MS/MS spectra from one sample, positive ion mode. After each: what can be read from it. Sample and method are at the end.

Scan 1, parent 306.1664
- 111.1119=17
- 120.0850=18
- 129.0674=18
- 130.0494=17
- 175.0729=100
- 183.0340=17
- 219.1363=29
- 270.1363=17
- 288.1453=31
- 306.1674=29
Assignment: The ion is C12H24N3O6+. This scan alone may not settle the call. It comes off at 0.9 min.

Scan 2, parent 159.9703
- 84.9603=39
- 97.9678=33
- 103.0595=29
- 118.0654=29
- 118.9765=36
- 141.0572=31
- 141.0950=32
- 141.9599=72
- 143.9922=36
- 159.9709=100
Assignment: Best ion formula, uncertain: C4H2NO4S+. This scan alone may not settle the call. Some main peaks are unassigned, so the spectrum may be mixed. It comes off at 1.0 min.

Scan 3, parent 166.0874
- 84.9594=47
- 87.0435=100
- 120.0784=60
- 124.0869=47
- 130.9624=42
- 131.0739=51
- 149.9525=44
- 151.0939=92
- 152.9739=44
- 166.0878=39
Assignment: Best ion formula, uncertain: C9H12NO2+. This scan alone may not settle the call. It comes off at 1.0 min.

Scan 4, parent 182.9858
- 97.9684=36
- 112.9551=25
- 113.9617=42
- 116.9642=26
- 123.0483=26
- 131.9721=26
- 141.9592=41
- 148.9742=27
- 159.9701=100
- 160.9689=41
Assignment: Reads as inorganic or metal-containing ion. This scan alone may not settle the call. It comes off at 1.0 min.

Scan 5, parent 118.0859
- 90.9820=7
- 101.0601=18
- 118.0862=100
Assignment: The ion is C5H12NO2+. This scan alone may not settle the call. It comes off at 1.0 min.
Peak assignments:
- 101.0601 C5H9O2+ loss of NH3
- 118.0862 C5H12NO2+ precursor

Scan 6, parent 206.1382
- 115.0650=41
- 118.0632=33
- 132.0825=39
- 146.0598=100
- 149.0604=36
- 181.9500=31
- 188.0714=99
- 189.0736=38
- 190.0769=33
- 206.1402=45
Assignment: The ion is C9H20NO4+. This scan alone may not settle the call. Some main peaks are unassigned, so the spectrum may be mixed. It comes off at 1.0 min.

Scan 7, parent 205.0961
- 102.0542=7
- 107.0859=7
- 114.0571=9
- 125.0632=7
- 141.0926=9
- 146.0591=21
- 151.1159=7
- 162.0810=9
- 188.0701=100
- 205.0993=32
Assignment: C11H13N2O2+; most likely C11H12N2O2 as [M+H]+. No structure assigned. It comes off at 1.0 min.
Peak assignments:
- 102.0542 C4H8NO2+
- 107.0859 C8H11+ loss of C3H2N2O2
- 146.0591 C9H8NO+ loss of C2H5NO
- 188.0701 C11H10NO2+ loss of NH3
- 205.0993 C11H13N2O2+ precursor

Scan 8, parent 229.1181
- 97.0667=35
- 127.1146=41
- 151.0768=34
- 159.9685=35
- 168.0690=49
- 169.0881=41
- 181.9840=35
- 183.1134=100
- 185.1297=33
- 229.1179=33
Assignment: The ion is C10H17N2O4+. This scan alone may not settle the call. It comes off at 1.1 min.

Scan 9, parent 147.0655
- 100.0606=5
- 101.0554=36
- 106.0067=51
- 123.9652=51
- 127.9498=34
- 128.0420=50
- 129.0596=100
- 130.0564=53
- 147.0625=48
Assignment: C6H11O4+; most likely C6H10O4 as [M+H]+. No structure assigned. Some main peaks are unassigned, so the spectrum may be mixed. It comes off at 1.3 min.

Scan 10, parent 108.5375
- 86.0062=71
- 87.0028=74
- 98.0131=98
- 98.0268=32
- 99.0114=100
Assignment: Reads as inorganic or metal-containing ion. This scan alone may not settle the call. It comes off at 1.3 min.

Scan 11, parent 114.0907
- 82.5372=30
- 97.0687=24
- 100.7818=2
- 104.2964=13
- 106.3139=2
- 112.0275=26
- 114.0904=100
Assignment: The ion is C6H12NO+. This scan alone may not settle the call. It comes off at 1.3 min.

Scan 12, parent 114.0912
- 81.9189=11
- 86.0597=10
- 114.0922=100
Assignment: The ion is C6H12NO+. This scan alone may not settle the call. It comes off at 1.3 min.

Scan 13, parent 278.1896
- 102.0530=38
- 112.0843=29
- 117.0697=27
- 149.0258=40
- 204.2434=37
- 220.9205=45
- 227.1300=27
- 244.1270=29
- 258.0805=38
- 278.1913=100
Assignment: Best ion formula, uncertain: C20H24N+. This scan alone may not settle the call. Some main peaks are unassigned, so the spectrum may be mixed. It comes off at 1.4 min.

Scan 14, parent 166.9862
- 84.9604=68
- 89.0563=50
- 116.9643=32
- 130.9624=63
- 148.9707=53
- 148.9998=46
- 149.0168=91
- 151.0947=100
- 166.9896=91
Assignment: Reads as inorganic or metal-containing ion. This scan alone may not settle the call. It comes off at 1.4 min.

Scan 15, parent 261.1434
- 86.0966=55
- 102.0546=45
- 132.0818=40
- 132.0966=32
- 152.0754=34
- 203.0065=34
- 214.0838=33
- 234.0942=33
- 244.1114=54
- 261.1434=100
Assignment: The ion is C11H21N2O5+. This scan alone may not settle the call. It comes off at 1.5 min.

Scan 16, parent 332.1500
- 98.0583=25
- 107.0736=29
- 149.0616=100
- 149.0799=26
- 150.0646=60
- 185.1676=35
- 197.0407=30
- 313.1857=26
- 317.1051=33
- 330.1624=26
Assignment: The ion is C18H22NO5+. This scan alone may not settle the call. Some main peaks are unassigned, so the spectrum may be mixed. It comes off at 1.5 min.

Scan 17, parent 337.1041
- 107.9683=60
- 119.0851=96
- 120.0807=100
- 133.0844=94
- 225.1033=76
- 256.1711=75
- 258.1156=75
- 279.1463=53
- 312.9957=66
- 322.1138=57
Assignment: By mass alone: 120.0807 C8H10N+. Formula candidates: C15H17N2O7+ 0.26. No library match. It comes off at 1.5 min.

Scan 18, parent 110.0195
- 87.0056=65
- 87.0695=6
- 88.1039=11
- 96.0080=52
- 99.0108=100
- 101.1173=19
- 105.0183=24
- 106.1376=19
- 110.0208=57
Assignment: No confident formula. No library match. It comes off at 1.5 min.

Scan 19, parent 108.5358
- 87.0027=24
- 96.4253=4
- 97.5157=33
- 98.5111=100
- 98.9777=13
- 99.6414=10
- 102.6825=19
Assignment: Reads as inorganic or metal-containing ion. This scan alone may not settle the call. It comes off at 1.6 min.

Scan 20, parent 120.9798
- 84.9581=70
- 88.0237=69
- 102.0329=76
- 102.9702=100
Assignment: Reads as inorganic or metal-containing ion. This scan alone may not settle the call. It comes off at 1.6 min.

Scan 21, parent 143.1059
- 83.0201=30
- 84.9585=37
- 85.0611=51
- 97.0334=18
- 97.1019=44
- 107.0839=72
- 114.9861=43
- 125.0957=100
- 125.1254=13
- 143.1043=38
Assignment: The ion is C8H15O2+. This scan alone may not settle the call. It comes off at 1.6 min.

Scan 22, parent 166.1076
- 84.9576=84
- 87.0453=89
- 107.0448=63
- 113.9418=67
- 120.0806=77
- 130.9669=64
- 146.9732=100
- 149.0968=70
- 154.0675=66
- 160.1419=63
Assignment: No confident formula. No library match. It comes off at 1.6 min.

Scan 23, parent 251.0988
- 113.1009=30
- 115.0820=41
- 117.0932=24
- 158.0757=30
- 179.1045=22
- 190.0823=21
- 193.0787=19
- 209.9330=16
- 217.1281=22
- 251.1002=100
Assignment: Best ion formula, uncertain: C10H16N2NaO4+. This ion alone may not settle the call. It comes off at 1.7 min.

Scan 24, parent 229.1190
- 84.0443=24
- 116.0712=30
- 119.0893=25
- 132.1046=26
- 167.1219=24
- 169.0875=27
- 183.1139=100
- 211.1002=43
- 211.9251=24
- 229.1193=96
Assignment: The ion is C10H17N2O4+. This scan alone may not settle the call. It comes off at 1.7 min.

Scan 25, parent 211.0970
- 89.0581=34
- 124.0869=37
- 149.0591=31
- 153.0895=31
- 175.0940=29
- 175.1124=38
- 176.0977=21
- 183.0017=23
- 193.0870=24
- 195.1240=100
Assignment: Best ion formula, uncertain: C11H15O4+. Some main peaks are unassigned, so the spectrum may be mixed. It comes off at 1.7 min.

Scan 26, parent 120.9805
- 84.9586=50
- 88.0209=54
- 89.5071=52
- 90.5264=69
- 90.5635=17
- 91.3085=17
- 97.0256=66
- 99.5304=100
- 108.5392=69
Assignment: Reads as inorganic or metal-containing ion. This scan alone may not settle the call. It comes off at 1.8 min.

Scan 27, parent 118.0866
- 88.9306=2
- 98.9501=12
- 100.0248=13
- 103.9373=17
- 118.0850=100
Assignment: Best ion formula, uncertain: C5H12NO2+. It comes off at 1.8 min.

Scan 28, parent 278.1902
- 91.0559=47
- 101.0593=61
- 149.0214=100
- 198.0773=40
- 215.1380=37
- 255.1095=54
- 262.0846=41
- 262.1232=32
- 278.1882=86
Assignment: Best ion formula, uncertain: C20H24N+. This scan alone may not settle the call. Some main peaks are unassigned, so the spectrum may be mixed. It comes off at 1.8 min.

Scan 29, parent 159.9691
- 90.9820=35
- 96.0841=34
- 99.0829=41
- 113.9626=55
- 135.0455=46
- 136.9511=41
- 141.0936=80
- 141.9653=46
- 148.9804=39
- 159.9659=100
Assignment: Precursor loses CH2O2 to 113.9626. No confident formula. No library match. It comes off at 1.8 min.

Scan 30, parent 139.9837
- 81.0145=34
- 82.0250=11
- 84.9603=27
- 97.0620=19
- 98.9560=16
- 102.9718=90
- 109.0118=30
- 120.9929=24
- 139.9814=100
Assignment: Reads as inorganic or metal-containing ion. This scan alone may not settle the call. It comes off at 1.9 min.

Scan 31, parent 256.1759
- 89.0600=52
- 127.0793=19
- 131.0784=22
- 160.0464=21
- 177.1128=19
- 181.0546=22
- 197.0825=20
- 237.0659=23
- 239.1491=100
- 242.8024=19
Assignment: Likely pentaethylene glycol, OCCOCCOCCOCCOCCO (C10H22O6, [M+NH4]+). This scan alone may not settle the call. It comes off at 1.9 min.
Chance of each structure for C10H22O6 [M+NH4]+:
- pentaethylene glycol, OCCOCCOCCOCCOCCO 0.82
- something else 0.18
Peak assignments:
- 89.0600 C4H9O2+
- 177.1128 C8H17O4+ loss of C2H9NO2
- 239.1491 C10H23O6+ loss of NH3

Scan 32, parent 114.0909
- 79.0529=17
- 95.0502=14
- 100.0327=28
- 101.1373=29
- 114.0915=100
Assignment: Best ion formula, uncertain: C6H12NO+. It comes off at 1.9 min.

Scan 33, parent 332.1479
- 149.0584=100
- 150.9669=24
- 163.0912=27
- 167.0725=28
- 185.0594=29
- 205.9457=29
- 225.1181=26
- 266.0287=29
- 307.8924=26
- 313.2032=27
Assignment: Best ion formula, uncertain: C18H22NO5+. This scan alone may not settle the call. Some main peaks are unassigned, so the spectrum may be mixed. It comes off at 2.0 min.

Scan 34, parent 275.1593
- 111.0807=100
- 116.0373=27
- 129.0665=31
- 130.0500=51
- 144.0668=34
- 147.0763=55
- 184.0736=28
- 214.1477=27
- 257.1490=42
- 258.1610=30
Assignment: Best ion formula, uncertain: C12H23N2O5+. This scan alone may not settle the call. It comes off at 2.0 min.
Chance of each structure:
- 2-[[(E)-hept-2-enoyl]amino]pentanedioic acid, CCCCC=CC(=O)NC(CCC(=O)O)C(=O)O as [M+NH4]+ 0.11
- N(2)-(3-hydroxy-3-methylhexanoyl)-glutamine, CCCC(C)(O)CC(=O)NC(CCC(N)=O)C(=O)O as [M+H]+ 0.06
- something else 0.83
Peak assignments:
- 111.0807 C7H11O+
- 129.0665 C5H9N2O2+
- 130.0500 C5H8NO3+
- 144.0668 C6H10NO3+
- 147.0763 C5H11N2O3+
- 257.1490 C12H21N2O4+ loss of H2O

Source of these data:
Organism or sample type: Homo sapiens
Acquired on: maXis
Clinical group: healthy
Method: C18 positive ESI, maXis Q-TOF
Time: week 9
Treatment: personal products resumed
Material: skin swab, Arm
Data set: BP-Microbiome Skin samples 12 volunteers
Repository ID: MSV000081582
